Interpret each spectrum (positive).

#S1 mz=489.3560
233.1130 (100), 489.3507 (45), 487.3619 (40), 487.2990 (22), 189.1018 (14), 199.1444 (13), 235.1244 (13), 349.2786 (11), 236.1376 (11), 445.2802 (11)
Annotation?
Likely formula C28H50O5 ([M+Na]+, ion C28H50NaO5+). This scan alone may not settle the call. Elutes at 8.3 min.

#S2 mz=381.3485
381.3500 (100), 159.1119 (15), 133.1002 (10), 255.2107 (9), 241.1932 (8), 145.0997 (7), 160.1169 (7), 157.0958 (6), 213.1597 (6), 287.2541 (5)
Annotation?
Best ion formula, uncertain: C28H45+. This scan alone may not settle the call. Elutes at 8.1 min.

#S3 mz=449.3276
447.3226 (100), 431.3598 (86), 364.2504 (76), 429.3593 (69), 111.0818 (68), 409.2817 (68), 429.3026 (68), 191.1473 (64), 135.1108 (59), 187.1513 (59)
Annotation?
Best ion formula, uncertain: C25H46NaO5+. Another ion of the same compound would help confirm this. Some main peaks are unassigned, so the spectrum may be mixed. Elutes at 8.2 min.

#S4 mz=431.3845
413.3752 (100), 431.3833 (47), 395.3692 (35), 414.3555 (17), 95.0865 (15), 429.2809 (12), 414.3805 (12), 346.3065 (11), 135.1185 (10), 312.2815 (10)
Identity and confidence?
Precursor loses H2O to 413.3752. Best ion formula, uncertain: C29H51O2+. This scan alone may not settle the call. Elutes at 7.9 min.

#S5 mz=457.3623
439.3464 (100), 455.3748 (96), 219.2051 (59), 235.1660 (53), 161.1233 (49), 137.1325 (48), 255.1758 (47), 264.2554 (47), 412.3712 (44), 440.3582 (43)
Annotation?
Best ion formula, uncertain: C30H49O3+. This scan alone may not settle the call. Some main peaks are unassigned, so the spectrum may be mixed. Elutes at 8.1 min.

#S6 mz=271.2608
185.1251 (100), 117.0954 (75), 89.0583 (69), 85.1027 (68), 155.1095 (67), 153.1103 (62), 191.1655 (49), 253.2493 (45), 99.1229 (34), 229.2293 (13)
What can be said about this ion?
Precursor loses H2O to 253.2493. Fragments with one fitting formula: 89.0583 C4H9O2+. Often a marker: 89.0583 (polyethylene glycol unit); isomers are possible. Formula: undetermined. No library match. Elutes at 7.9 min.

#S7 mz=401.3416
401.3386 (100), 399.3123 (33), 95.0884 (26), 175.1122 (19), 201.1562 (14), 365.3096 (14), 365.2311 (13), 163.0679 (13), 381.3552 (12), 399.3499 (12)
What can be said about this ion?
Best ion formula, uncertain: C27H45O2+. This scan alone may not settle the call. Some main peaks are unassigned, so the spectrum may be mixed. Elutes at 8.2 min.

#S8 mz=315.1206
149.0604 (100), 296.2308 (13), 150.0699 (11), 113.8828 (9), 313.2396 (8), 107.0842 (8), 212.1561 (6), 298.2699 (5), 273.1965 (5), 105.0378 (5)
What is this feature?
[M+H]+ of C18H18O5, probably Diethylene glycol dibenzoate, O=C(OCCOCCOC(=O)c1ccccc1)c1ccccc1. This scan alone may not settle the call. Elutes at 8.2 min.
Ranked candidates for C18H18O5 [M+H]+: Diethylene glycol dibenzoate, O=C(OCCOCCOC(=O)c1ccccc1)c1ccccc1 (87%); none of these (13%)

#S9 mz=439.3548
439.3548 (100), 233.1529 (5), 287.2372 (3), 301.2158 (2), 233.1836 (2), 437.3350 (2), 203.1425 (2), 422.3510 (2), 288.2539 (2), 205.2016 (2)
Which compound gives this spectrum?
Best ion formula, uncertain: C30H47O2+. Elutes at 8.3 min.

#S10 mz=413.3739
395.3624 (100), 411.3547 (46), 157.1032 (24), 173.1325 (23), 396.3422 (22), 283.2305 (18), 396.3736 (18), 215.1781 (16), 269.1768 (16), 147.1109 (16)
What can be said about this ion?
Precursor loses H2O to 395.3624. Tentative formulas, best first: C24H49N2O3+ (score 0.59, explains 42%). Top candidate: [M+H]+ of C24H48N2O3. If C24H49N2O3+: main product ions: 395.3624 C24H47N2O2+, 215.1781 C16H23+, 173.1325 C13H17+. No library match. Elutes at 7.9 min.

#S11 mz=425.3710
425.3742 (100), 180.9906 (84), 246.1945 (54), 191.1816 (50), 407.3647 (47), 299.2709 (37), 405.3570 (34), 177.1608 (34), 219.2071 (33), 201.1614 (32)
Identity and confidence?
Precursor loses H2O to 407.3647. Formula: undetermined. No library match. Elutes at 7.9 min.

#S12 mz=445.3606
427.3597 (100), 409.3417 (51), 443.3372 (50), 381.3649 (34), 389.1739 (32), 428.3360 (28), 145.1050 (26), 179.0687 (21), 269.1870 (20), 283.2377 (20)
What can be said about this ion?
Precursor loses NH3 to 428.3360, 2 H2O to 409.3417. Formula: undetermined. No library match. Elutes at 8.3 min.

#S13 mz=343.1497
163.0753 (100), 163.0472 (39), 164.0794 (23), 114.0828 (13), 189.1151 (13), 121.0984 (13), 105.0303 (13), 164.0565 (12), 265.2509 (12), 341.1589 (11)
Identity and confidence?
Best ion formula, uncertain: C20H23O5+. This scan alone may not settle the call. Elutes at 8.1 min.

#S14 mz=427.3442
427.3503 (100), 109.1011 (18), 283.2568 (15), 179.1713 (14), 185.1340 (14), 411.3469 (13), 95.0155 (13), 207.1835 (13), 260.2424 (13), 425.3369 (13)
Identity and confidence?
Formula: undetermined. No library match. Elutes at 8.1 min.

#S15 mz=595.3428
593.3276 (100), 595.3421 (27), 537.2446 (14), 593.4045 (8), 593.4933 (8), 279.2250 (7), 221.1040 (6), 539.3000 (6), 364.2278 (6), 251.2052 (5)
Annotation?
Best ion formula, uncertain: C30H52NaO10+. Another ion of the same compound would help confirm this. Elutes at 8.0 min.

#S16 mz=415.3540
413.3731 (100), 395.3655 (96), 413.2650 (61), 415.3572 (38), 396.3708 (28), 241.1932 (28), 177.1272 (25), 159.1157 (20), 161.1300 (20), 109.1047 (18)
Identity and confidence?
Best ion formula, uncertain: C28H47O2+. This scan alone may not settle the call. Some main peaks are unassigned, so the spectrum may be mixed. Elutes at 8.4 min.

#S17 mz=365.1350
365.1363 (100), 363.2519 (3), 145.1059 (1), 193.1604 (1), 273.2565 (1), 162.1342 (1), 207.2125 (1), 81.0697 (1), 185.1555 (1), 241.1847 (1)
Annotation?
The ion is C20H22NaO5+. Another ion of the same compound would help confirm this. Elutes at 8.0 min.

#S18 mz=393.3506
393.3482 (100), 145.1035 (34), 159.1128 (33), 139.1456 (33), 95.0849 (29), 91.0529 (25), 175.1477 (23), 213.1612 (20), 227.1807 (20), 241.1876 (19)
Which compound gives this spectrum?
Best ion formula, uncertain: C29H45+. This scan alone may not settle the call. Some main peaks are unassigned, so the spectrum may be mixed. Elutes at 8.0 min.

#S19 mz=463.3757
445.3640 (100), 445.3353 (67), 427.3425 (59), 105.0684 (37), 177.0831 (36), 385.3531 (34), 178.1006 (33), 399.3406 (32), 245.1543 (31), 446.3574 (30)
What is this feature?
Precursor loses H2O to 445.3640. Best ion formula, uncertain: C29H51O4+. This scan alone may not settle the call. Some main peaks are unassigned, so the spectrum may be mixed. Elutes at 7.9 min.

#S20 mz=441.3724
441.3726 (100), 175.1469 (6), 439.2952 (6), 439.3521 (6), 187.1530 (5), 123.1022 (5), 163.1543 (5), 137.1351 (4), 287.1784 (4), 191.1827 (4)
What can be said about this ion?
Best ion formula, uncertain: C30H49O2+. Elutes at 8.2 min.

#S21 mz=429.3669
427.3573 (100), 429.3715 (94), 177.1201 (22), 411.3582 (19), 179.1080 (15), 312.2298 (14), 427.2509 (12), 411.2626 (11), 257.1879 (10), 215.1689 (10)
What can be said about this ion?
Precursor loses H2O to 411.3582. Best ion formula, uncertain: C29H49O2+. This scan alone may not settle the call. Elutes at 8.5 min.

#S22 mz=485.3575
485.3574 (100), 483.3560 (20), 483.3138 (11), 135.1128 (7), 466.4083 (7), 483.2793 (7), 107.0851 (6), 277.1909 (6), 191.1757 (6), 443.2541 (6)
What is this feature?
Best ion formula, uncertain: C29H50NaO4+. Another ion of the same compound would help confirm this. Elutes at 7.8 min.

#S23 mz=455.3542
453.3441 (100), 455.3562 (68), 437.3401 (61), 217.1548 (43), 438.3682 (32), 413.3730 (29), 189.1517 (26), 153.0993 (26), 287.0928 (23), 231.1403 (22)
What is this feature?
Best ion formula, uncertain: C30H47O3+. This scan alone may not settle the call. Some main peaks are unassigned, so the spectrum may be mixed. Elutes at 7.9 min.

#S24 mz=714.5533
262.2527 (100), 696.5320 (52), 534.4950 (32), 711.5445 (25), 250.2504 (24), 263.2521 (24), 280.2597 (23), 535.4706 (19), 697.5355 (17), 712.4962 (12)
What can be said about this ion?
Precursor loses C6H12O6 to 534.4950. Assigned ions: 535.4706 C34H63O4+, 262.2527 C18H32N+, 250.2504 C17H32N+. Tentatively the lipid HexCer 34:2;O3 (C40H75NO9, [M+H]+). Elutes at 8.5 min.

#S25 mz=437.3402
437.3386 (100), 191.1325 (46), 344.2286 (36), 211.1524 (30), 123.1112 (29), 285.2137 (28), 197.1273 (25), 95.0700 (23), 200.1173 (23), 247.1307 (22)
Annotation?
Formula: undetermined. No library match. Elutes at 8.2 min.

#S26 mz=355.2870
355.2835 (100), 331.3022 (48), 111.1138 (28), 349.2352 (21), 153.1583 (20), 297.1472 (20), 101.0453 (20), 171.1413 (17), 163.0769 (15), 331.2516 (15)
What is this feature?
Best ion formula, uncertain: C21H39O4+. This scan alone may not settle the call. Elutes at 8.0 min.

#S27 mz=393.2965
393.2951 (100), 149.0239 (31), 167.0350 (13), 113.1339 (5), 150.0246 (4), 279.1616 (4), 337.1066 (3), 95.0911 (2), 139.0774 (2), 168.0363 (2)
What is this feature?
Fragments with one fitting formula: 113.1339 C8H17+. Formula: undetermined. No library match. Elutes at 8.4 min.

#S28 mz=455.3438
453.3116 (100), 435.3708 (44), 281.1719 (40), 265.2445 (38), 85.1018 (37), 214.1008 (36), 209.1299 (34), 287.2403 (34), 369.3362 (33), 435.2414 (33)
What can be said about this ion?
Fragments with one fitting formula: 85.1018 C6H13+. Formula: undetermined. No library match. Elutes at 8.3 min.

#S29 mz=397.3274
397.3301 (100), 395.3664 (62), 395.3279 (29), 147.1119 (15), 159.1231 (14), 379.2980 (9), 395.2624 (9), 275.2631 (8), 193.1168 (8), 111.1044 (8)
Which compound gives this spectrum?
Best ion formula, uncertain: C24H45O4+. This scan alone may not settle the call. Elutes at 8.0 min.

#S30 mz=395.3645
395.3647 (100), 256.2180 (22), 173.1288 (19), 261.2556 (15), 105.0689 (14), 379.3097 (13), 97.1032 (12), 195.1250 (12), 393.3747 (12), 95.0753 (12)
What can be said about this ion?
Best ion formula, uncertain: C29H47+. This scan alone may not settle the call. Elutes at 7.9 min.

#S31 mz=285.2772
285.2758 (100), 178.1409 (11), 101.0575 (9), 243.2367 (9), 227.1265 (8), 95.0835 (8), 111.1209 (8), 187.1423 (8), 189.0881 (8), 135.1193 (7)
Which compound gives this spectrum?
Best ion formula, uncertain: C18H37O2+. This scan alone may not settle the call. Elutes at 8.2 min.

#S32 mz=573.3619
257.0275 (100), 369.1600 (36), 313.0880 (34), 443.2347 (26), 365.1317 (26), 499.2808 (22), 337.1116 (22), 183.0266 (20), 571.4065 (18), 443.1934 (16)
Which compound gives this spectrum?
Best ion formula, uncertain: C30H53O10+. This scan alone may not settle the call. Some main peaks are unassigned, so the spectrum may be mixed. Elutes at 8.0 min.

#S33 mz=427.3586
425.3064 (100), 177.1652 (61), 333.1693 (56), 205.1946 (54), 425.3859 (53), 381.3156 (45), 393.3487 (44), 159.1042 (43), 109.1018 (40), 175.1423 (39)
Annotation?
Precursor loses C2H6O to 381.3156. Fragments with one fitting formula: 109.1018 C8H13+. Formula: undetermined. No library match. Elutes at 8.0 min.

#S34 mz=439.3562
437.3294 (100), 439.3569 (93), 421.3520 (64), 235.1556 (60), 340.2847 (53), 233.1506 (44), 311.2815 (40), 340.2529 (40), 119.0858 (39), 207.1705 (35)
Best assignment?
Best ion formula, uncertain: C30H47O2+. This scan alone may not settle the call. Some main peaks are unassigned, so the spectrum may be mixed. Elutes at 7.9 min.

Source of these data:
Species: Homo sapiens
Acquired on: maXis
Treatment: decomposition of donor body outdoors
Extract: 80% methanol
Method: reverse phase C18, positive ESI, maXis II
Clinical group: deceased
Material: skin swab
Title: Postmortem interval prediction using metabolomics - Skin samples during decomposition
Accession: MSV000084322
